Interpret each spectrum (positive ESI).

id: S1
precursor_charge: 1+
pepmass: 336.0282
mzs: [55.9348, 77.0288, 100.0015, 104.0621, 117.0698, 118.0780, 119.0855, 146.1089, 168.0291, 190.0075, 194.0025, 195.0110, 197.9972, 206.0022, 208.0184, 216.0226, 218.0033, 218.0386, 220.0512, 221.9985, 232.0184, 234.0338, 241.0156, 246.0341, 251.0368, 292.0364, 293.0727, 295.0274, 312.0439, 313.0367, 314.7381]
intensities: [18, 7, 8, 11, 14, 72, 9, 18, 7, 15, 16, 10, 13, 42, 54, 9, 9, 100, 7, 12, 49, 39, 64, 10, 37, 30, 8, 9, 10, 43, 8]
Candidate ion formulas, none certain: C13H10N3O6S+ (78% of fragment height). The first would be C13H9N3O6S as [M+H]+. Under C13H10N3O6S+: assigned ions: 246.0341 C11H8N3O2S+, 241.0156 C10H9O5S+, 234.0338 C10H8N3O2S+, 218.0386 C10H8N3OS+, 216.0226 C10H6N3OS+, 197.9972 C6H4N3O3S+, 195.0110 C9H7O3S+, 194.0025 C7H4N3O2S+, 168.0291 C7H6NO4+. Retention 313 s.

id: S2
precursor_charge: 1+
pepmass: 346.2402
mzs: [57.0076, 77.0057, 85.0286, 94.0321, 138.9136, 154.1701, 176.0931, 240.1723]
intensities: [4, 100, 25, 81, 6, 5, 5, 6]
Candidate ion formulas, none certain: C18H36NO3S+ (75% of fragment height). The first would be C18H35NO3S as [M+H]+. Under C18H36NO3S+: peaks explained: 94.0321 C2H8NOS+, 85.0286 C4H5O2+, 77.0057 C2H5OS+. Retention 336 s.

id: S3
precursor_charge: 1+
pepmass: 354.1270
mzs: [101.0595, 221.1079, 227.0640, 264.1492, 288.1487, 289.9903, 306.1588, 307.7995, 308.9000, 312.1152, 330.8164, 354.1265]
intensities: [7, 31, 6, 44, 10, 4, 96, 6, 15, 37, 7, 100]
Candidate ion formulas, none certain: C19H20N3O2S+ (76% of fragment height). The first would be C19H19N3O2S as [M+H]+. Under C19H20N3O2S+: main product ions: 312.1152 C17H18N3OS+, 306.1588 C19H20N3O+, 288.1487 C19H18N3+, 264.1492 C17H18N3+, 227.0640 C13H11N2S+, 221.1079 C15H13N2+, 101.0595 C5H9O2+. Retention 310 s.

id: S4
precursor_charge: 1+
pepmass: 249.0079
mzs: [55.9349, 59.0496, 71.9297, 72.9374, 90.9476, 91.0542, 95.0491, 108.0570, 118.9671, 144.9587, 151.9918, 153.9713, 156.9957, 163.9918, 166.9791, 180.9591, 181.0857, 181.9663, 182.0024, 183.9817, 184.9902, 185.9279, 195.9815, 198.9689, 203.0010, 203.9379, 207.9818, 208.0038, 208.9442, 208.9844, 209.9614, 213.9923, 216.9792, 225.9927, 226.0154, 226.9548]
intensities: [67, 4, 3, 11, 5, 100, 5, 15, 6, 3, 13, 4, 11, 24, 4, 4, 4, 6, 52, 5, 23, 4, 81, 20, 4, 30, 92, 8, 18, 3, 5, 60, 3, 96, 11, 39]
Probably not a sample metabolite as such: iron adduct ion, FeC7H14N2O2Cl+. Retention 357 s.

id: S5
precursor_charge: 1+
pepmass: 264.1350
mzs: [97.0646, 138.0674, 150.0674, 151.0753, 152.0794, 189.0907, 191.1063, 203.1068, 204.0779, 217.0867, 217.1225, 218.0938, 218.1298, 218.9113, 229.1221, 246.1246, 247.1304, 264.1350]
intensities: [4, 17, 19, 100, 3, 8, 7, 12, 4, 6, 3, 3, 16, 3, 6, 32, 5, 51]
Candidate ion formulas, none certain: C13H18N3O3+ (75% of fragment height); C11H23NO4P+ (88% of fragment height). Mass differences fit H2O to 246.1246, CH2O2 to 218.1298. Retention 340 s.

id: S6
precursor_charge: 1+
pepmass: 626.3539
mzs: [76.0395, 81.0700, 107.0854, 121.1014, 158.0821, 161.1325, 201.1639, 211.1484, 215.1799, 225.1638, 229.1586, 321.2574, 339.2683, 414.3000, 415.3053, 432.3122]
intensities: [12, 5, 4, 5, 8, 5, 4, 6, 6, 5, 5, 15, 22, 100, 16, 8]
Ion C32H52NO11+, likely [M+H]+ of C32H51NO11; structure open. Retention 357 s.
Structure candidates for C32H51NO11 [M+H]+, most likely first: Glycochenodeoxycholic acid 3-glucuronide, CC(CCC(=O)NCC(=O)O)C1CCC2C3C(O)CC4CC(OC5OC(C(=O)O)C(O)C(O)C5O)CCC4(C)C3CCC12C, p=24%; CC(CCC(=O)NCC(=O)O)C1CCC2C3CCC4CC(OC5OC(C(=O)O)C(O)C(O)C5O)CCC4(C)C3CC(O)C12C (in silico), p=11%; not listed, p=65%
Peaks: m/z 76.0395 C2H6NO2+; m/z 81.0700 C6H9+; m/z 107.0854 C8H11+; m/z 121.1014 C9H13+; m/z 161.1325 C12H17+; m/z 201.1639 C15H21+; m/z 211.1484 C16H19+; m/z 215.1799 C16H23+; m/z 225.1638 C17H21+; m/z 229.1586 C16H21O+; m/z 321.2574 C24H33+; m/z 339.2683 C24H35O+; m/z 414.3000 C26H40NO3+; m/z 432.3122 C26H42NO4+

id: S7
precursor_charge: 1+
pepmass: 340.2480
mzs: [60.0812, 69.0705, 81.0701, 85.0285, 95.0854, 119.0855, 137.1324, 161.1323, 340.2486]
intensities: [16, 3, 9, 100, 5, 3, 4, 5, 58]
Probably CAR 12:2, C19H33NO4, as [M+H]+. Retention 313 s.
Peaks: m/z 60.0812 C3H10N+; m/z 81.0701 C6H9+; m/z 85.0285 C4H5O2+; m/z 95.0854 C7H11+; m/z 161.1323 C12H17+; m/z 340.2486 C19H34NO4+ (precursor)

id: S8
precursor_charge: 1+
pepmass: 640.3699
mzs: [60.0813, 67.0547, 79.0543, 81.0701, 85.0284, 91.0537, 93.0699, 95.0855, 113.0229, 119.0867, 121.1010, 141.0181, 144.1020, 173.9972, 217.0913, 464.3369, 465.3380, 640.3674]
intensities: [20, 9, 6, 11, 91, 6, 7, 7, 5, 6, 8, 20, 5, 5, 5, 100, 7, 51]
Ion C33H54NO11+, likely [M+H]+ of C33H53NO11; structure open. A better scan would help confirm this. Retention 321 s.
Structure candidates for C33H53NO11 [M+H]+, most likely first: C[N+](C)(C)CC(CC(=O)[O-])OC(=O)CCCC=CCC=CCC=CCC=CCCCCCOC1OC(C(=O)O)C(O)C(O)C1O (in silico), p=10%; not listed, p=90%
Peaks: m/z 60.0813 C3H10N+; m/z 67.0547 C5H7+; m/z 79.0543 C6H7+; m/z 81.0701 C6H9+; m/z 85.0284 C4H5O2+; m/z 91.0537 C7H7+; m/z 93.0699 C7H9+; m/z 95.0855 C7H11+; m/z 113.0229 C5H5O3+; m/z 121.1010 C9H13+; m/z 141.0181 C6H5O4+; m/z 144.1020 C7H14NO2+; m/z 464.3369 C27H46NO5+; m/z 640.3674 C33H54NO11+ (precursor)

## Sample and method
Source: Homo sapiens
Acquired on: Q Exactive
Method: Luna 1.6 um C18 PS
Material: serum (NIST SRM 1950)
Dose: dilution factor 1
Extract: 80% ethanol
Data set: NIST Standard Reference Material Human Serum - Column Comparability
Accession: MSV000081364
